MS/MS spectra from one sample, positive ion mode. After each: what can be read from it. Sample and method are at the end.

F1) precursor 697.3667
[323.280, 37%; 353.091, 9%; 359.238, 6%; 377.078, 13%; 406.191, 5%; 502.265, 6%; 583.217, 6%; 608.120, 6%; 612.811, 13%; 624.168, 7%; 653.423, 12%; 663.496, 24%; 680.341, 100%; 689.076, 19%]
Losses from the precursor: NH3 to 680.341. Tentative formulas, best first: C33H53N4O12+ (57% of fragment height). It comes off at 2.6 min.

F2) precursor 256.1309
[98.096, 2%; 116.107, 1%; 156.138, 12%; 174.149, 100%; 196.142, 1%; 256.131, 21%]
Low-mass fragments fit 174.149 C9H20NO2+, 156.138 C9H18NO+. Tentative formulas, best first: C11H23KNO3+ (94% of fragment height). It comes off at 2.8 min.

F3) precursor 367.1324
[90.055, 7% (C3H8NO2+); 114.037, 6% (C5H8NS+); 116.071, 6% (C5H10NO2+); 160.043, 100% (C6H10NO2S+ from *C1NC(C(=O)O)C(C)(C)S1); 176.071, 7% (C10H10NO2+); 200.038, 7% (C8H10NO3S+); 203.082, 5% (C11H11N2O2+); 208.097, 8% (C11H14NO3+ from *C(NC(=O)Cc1ccccc1)C(=O)OC); 217.065, 49%; 220.043, 19% (C11H10NO2S+); 232.064, 6% (C9H14NO4S+ from *C(C(=O)OC)C1NC(C(=O)O)C(C)(C)S1); 234.059, 9% (C12H12NO2S+); 317.096, 6% (C16H17N2O3S+); 335.107, 32% (C16H19N2O4S+)]
Likely COC(=O)C(NC(=O)Cc1ccccc1)C1NC(C(=O)O)C(C)(C)S1 (C17H22N2O5S, [M+H]+). Class: Carboxylic acids and derivatives. Estimated probability 0.72. It comes off at 2.6 min.
Candidates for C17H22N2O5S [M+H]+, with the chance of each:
COC(=O)C(NC(=O)Cc1ccccc1)C1NC(C(=O)O)C(C)(C)S1 72%
other 28%

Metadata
Sample origin: Homo sapiens
Instrument: LTQ Orbitrap Velos
Study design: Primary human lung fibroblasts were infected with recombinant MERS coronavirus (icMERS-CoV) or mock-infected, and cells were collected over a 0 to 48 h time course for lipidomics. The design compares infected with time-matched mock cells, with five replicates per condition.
Sample: time: 12 h; material: primary lung fibroblasts; method: lipidomics LC-MS/MS, positive mode, HSS T3, LTQ Orbitrap Velos; treatment: mock infection (no virus)
Study: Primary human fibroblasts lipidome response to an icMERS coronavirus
